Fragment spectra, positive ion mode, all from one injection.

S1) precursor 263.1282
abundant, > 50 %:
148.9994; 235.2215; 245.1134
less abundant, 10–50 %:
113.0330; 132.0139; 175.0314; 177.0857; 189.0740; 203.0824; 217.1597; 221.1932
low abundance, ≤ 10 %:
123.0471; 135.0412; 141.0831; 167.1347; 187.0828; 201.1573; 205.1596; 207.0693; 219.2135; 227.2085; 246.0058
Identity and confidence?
Best ion formula, uncertain: C15H19O4+. Some main peaks are unassigned, so the spectrum may be mixed. Elutes at 6.5 min.

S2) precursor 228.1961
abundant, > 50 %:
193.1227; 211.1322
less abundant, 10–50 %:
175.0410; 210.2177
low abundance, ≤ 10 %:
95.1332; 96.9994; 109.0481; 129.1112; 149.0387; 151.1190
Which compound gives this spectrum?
Best ion formula, uncertain: C13H26NO2+. Some main peaks are unassigned, so the spectrum may be mixed. Elutes at 6.6 min.

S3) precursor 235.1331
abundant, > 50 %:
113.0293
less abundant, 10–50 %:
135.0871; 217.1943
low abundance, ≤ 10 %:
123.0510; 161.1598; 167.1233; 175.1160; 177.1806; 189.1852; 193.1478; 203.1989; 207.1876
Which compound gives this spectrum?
Ion formula C14H19O3+; adduct and structure open. This scan alone may not settle the call. Some main peaks are unassigned, so the spectrum may be mixed. Elutes at 6.8 min.

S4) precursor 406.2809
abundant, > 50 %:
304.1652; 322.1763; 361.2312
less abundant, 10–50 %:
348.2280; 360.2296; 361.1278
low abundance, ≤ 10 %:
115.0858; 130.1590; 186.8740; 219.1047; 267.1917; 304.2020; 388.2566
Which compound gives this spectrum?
By mass alone: 130.1590 C8H20N+, 115.0858 C5H11N2O+. Elutes at 6.4 min.

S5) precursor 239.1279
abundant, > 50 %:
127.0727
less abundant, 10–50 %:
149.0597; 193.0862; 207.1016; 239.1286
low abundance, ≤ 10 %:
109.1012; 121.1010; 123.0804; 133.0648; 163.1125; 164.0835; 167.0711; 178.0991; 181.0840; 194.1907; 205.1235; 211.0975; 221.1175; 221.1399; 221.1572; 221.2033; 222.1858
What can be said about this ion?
Best ion formula, uncertain: C13H19O4+. Elutes at 6.4 min.

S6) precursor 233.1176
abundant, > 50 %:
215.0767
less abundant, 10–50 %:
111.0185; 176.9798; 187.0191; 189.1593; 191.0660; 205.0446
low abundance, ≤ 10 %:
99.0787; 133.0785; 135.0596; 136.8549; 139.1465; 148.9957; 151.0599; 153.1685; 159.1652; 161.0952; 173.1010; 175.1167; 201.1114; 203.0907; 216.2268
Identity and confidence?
Ion formula C14H17O3+; adduct and structure open. This scan alone may not settle the call. Some main peaks are unassigned, so the spectrum may be mixed. Elutes at 6.6 min.

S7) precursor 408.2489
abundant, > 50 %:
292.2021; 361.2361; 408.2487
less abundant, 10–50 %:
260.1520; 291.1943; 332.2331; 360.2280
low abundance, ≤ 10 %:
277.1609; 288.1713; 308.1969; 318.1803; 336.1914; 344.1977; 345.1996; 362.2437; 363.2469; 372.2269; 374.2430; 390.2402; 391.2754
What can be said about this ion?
Precursor loses CH2O2 to 362.2437. Candidate ion formulas, none certain: C21H34N3O5+ (score 0.87, explains 88%). Top candidate: [M+H]+ of C21H33N3O5. Under C21H34N3O5+: fragment formulas: 372.2269 C21H30N3O3+, 362.2437 C20H32N3O3+, 360.2280 C20H30N3O3+, 344.1977 C19H26N3O3+, 336.1914 C17H26N3O4+, 332.2331 C19H30N3O2+, 292.2021 C16H26N3O2+. Elutes at 6.5 min.

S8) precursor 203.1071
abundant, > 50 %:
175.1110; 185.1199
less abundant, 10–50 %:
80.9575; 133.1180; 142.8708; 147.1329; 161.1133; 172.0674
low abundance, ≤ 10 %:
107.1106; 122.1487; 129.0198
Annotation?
Best ion formula, uncertain: C13H15O2+. This ion alone may not settle the call. Some main peaks are unassigned, so the spectrum may be mixed. Elutes at 6.7 min.

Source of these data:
Organism: Homo sapiens
Mass spectrometer: LTQ Orbitrap Velos
Preparation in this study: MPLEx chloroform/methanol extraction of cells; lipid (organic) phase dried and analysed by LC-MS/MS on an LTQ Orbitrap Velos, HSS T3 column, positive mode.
Time: 0 h
Material: primary lung fibroblasts
Method: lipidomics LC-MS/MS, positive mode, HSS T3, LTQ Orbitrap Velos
Treatment: icMERS-CoV infection
Data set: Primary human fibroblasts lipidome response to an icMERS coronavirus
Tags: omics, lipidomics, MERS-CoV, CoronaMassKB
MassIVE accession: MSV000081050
